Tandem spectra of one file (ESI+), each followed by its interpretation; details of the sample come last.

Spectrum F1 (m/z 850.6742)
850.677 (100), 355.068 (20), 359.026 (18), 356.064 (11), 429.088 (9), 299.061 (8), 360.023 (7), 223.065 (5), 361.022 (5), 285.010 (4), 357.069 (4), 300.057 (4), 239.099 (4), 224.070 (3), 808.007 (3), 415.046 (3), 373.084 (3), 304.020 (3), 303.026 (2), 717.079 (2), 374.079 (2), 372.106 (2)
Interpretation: The ion is C48H93NNaO9+. This ion alone may not settle the call. It comes off at 10.4 min.

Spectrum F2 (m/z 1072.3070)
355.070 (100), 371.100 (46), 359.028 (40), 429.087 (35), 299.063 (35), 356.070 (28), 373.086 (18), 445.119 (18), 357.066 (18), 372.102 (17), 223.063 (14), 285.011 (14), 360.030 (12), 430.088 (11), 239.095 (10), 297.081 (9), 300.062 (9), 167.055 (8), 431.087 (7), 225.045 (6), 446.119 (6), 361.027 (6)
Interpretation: Likely siloxane background ion. It comes off at 10.7 min.

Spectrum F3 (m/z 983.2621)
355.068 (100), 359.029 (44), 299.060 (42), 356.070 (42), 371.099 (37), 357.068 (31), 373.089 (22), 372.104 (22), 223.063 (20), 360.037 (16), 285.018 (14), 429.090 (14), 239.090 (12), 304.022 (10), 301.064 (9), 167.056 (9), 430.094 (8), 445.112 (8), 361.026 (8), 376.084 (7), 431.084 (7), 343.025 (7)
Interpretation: Likely siloxane background ion. It comes off at 11.1 min.

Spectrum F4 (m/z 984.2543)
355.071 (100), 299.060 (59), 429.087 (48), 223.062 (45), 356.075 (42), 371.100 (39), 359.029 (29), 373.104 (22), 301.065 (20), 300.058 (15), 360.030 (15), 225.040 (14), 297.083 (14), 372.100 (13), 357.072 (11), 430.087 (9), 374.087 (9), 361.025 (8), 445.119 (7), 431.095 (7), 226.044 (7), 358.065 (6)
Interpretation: Likely siloxane background ion. It comes off at 11.3 min.

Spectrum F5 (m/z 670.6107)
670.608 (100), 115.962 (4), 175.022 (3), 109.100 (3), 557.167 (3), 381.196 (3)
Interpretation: The ion is C42H81NNaO3+. This ion alone may not settle the call. It comes off at 11.4 min.

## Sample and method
Species named by the depositors: Chordata
Acquired on: maXis
Extract: methanol (100%)
Method: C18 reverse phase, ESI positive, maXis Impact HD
Health: no disease reported
Material: feces (bile acid extract)
Animal group: birds
Title: TEST Bile Acids
Keywords: Bile Acids
